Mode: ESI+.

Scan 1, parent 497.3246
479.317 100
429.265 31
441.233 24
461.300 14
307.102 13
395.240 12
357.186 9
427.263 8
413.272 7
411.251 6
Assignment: Best ion formula, uncertain: C31H45O5+. It comes off at 515 s.

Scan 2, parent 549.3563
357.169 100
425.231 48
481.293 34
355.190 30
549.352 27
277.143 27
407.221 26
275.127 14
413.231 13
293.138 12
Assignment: Best ion formula, uncertain: C36H45N4O+. This scan alone may not settle the call. It comes off at 523 s.
Peaks:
  275.127 = C17H15N4+
  277.143 = C17H17N4+
  293.138 = C17H17N4O+
  355.190 = C23H23N4+ (loss of C13H22O)
  357.169 = C22H21N4O+ (loss of C14H24)
  407.221 = C27H27N4+ (loss of C9H18O)
  413.231 = C26H29N4O+ (loss of C10H16)
  425.231 = C27H29N4O+ (loss of C9H16)
  481.293 = C31H37N4O+ (loss of C5H8)
  549.352 = precursor

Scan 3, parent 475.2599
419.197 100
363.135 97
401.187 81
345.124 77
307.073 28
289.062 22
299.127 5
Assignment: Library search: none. Tentative formulas, best first: C27H40O5P+, score 0.40. Mass differences fit C4H8 to 419.197. It comes off at 517 s.

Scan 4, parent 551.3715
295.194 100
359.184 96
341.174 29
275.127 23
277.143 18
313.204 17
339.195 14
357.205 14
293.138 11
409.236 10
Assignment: Best ion formula, uncertain: C35H51O5+. It comes off at 547 s.
Peaks:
  275.127 = C16H19O4+
  277.143 = C16H21O4+
  293.138 = C16H21O5+
  339.195 = C22H27O3+
  341.174 = C21H25O4+
  357.205 = C22H29O4+ (loss of C13H22O)
  359.184 = C21H27O5+ (loss of C14H24)
  409.236 = C26H33O4+ (loss of C9H18O)
Candidates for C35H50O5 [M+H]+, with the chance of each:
  CC(C)=CCCC(C)=CCC12CC3C(C4OC4(C)C)C(CC=C(C)C)(C1=O)C(=O)C(C(=O)C(C)C)(C2=O)C3(C)C 28%
  something else 72%

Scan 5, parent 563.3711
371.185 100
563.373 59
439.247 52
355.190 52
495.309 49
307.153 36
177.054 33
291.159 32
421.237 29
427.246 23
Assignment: Best ion formula, uncertain: C36H51O5+. It comes off at 557 s.
Peaks:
  177.054 = C10H9O3+
  291.159 = C17H23O4+
  307.153 = C17H23O5+
  355.190 = C22H27O4+
  371.185 = C22H27O5+ (loss of C14H24)
  421.237 = C27H33O4+ (loss of C9H18O)
  427.246 = C26H35O5+ (loss of C10H16)
  439.247 = C27H35O5+ (loss of C9H16)
  495.309 = C31H43O5+ (loss of C5H8)
  563.373 = precursor

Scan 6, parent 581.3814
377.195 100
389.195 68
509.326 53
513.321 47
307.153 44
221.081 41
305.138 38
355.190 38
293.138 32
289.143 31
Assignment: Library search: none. Tentative formulas, best first: C36H53O6+, score 0.78. Assuming C36H53O6+: assigned ions: 513.321 C31H45O6+, 509.326 C32H45O5+, 389.195 C22H29O6+, 377.195 C21H29O6+, 355.190 C22H27O4+, 307.153 C17H23O5+, 305.138 C17H21O5+, 293.138 C16H21O5+, 289.143 C17H21O4+, 221.081 C12H13O4+. It comes off at 526 s.

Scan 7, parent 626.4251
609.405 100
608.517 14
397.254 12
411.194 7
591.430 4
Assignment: The ion is C34H60NO9+. This scan alone may not settle the call. It comes off at 519 s.

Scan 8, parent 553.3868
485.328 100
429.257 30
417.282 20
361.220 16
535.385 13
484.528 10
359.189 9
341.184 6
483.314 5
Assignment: The ion is C35H53O5+. This scan alone may not settle the call. It comes off at 530 s.

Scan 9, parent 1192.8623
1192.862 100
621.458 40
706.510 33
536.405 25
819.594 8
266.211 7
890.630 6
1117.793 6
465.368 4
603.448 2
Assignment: C61H114N11O12+; most likely C61H113N11O12 as [M+H]+. No structure assigned. It comes off at 561 s.

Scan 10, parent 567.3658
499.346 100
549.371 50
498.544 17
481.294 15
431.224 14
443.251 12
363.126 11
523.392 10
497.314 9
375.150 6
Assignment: Best ion formula, uncertain: C35H51O6+. This scan alone may not settle the call. It comes off at 522 s.

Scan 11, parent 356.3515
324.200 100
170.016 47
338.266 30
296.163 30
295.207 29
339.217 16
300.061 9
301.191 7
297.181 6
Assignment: Best ion formula, uncertain: C22H46NO2+. Much of the strong signal is not assigned to this ion. It comes off at 560 s.

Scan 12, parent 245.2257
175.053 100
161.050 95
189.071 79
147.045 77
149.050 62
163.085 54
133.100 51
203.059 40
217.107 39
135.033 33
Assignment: The ion is C18H29+. This scan alone may not settle the call. Much of the strong signal is not assigned to this ion. It comes off at 512 s.

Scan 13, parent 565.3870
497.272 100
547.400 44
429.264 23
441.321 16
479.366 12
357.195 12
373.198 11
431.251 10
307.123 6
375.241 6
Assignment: Best ion formula, uncertain: C36H53O5+. This scan alone may not settle the call. Much of the strong signal is not assigned to this ion. It comes off at 511 s.

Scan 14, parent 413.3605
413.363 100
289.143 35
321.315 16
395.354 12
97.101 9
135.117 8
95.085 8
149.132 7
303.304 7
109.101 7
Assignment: The ion is C25H49O4+. It comes off at 554 s.
Peaks:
  95.085 = C7H11+
  97.101 = C7H13+
  109.101 = C8H13+
  135.117 = C10H15+
  149.132 = C11H17+
  303.304 = C22H39+ (loss of C3H10O4)
  321.315 = C22H41O+ (loss of C3H8O3)
  413.363 = precursor

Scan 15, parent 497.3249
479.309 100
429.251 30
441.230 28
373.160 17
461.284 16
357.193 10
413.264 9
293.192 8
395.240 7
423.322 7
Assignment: The ion is C31H45O5+. This scan alone may not settle the call. It comes off at 563 s.

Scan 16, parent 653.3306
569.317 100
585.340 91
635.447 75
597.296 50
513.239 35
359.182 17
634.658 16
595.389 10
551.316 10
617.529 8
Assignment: Best ion formula, uncertain: C33H50N4NaO6S+. This scan alone may not settle the call. It comes off at 521 s.
Candidates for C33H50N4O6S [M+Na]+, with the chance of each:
  Remikiren, CC(C)(C)S(=O)(=O)CC(Cc1ccccc1)C(=O)NC(Cc1cnc[nH]1)C(=O)NC(CC1CCCCC1)C(O)C(O)C1CC1 25%
  something else 75%

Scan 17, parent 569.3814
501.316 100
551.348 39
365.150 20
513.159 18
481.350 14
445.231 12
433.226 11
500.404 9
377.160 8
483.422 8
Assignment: The ion is C35H53O6+. This scan alone may not settle the call. Much of the strong signal is not assigned to this ion. It comes off at 536 s.

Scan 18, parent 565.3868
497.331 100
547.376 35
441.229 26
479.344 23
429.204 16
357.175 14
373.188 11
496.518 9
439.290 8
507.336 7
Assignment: Best ion formula, uncertain: C36H53O5+. This scan alone may not settle the call. Much of the strong signal is not assigned to this ion. It comes off at 553 s.

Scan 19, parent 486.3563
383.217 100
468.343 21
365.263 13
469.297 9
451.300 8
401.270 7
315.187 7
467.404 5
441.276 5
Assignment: Best ion formula, uncertain: C30H48NO4+. This scan alone may not settle the call. Much of the strong signal is not assigned to this ion. It comes off at 534 s.

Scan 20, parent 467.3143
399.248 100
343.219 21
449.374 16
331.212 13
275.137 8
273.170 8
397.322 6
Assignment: The ion is C30H43O4+. This scan alone may not settle the call. Much of the strong signal is not assigned to this ion. It comes off at 529 s.

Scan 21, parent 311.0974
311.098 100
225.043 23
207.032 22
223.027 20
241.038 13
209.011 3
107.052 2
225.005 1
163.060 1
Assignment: Likely siloxane background ion. It comes off at 512 s.

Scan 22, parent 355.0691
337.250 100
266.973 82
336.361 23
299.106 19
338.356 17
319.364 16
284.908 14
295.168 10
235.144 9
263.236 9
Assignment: Likely siloxane background ion. This scan alone may not settle the call. It comes off at 540 s.

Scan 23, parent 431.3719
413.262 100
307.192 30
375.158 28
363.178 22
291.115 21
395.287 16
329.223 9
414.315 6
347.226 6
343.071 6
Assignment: Best ion formula, uncertain: C25H51O5+. Another ion of the same compound would help confirm this. Much of the strong signal is not assigned to this ion. It comes off at 542 s.

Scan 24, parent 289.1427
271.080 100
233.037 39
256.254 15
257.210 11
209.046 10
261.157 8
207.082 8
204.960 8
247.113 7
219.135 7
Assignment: The ion is C17H21O4+. This scan alone may not settle the call. Much of the strong signal is not assigned to this ion. It comes off at 538 s.

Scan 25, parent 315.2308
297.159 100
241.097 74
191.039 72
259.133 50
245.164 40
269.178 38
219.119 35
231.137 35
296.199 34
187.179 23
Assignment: Best ion formula, uncertain: C21H31O2+. Much of the strong signal is not assigned to this ion. It comes off at 515 s.

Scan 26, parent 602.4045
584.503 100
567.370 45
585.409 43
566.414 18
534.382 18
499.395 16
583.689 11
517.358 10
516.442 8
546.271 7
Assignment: Best ion formula, uncertain: C35H56NO7+. Another ion of the same compound would help confirm this. Much of the strong signal is not assigned to this ion. It comes off at 528 s.

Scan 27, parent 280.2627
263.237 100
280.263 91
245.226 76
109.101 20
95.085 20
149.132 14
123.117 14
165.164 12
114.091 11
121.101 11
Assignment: Tentatively the lipid FA 18:2 amide (C18H33NO, [M+H]+). It comes off at 536 s.
Peaks:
  95.085 = C7H11+ (loss of C11H23NO)
  109.101 = C8H13+ (loss of C10H21NO)
  114.091 = C6H12NO+ (loss of C12H22)
  121.101 = C9H13+ (loss of C9H21NO)
  123.117 = C9H15+ (loss of C9H19NO)
  149.132 = C11H17+ (loss of C7H17NO)
  165.164 = C12H21+ (loss of C6H13NO)
  245.226 = C18H29+ (loss of H2O + NH3)
  263.237 = C18H31O+ (loss of NH3)
  280.263 = precursor

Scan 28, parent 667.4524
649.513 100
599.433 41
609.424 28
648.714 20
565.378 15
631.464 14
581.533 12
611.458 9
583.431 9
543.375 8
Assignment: Best ion formula, uncertain: C36H63N2O9+. Another ion of the same compound would help confirm this. Much of the strong signal is not assigned to this ion. It comes off at 519 s.

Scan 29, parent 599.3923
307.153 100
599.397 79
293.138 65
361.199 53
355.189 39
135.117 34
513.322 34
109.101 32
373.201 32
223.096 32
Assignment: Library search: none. No formula scored well. By mass alone: 135.117 C10H15+, 109.101 C8H13+. It comes off at 559 s.

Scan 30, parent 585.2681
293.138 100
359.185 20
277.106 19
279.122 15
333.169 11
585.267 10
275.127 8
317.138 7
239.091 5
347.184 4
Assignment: The ion at 293.138 would be the monomer if this is a proton-bound dimer. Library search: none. Tentative formulas, best first: C32H41O10+, score 0.89. Assuming C32H41O10+: main product ions: 359.185 C21H27O5+, 347.184 C20H27O5+, 333.169 C19H25O5+, 317.138 C18H21O5+, 293.138 C16H21O5+, 279.122 C15H19O5+, 277.106 C15H17O5+, 275.127 C16H19O4+, 239.091 C12H15O5+. It comes off at 523 s.

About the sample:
Source given for the study: soil microbial community
MS platform: LTQ Orbitrap Velos Pro
Study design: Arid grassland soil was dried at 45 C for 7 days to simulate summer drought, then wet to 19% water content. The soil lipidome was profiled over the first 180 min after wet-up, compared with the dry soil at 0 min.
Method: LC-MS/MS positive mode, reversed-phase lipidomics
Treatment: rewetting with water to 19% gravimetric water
Material: arid grassland soil
Time: 30 min after wet-up
Title: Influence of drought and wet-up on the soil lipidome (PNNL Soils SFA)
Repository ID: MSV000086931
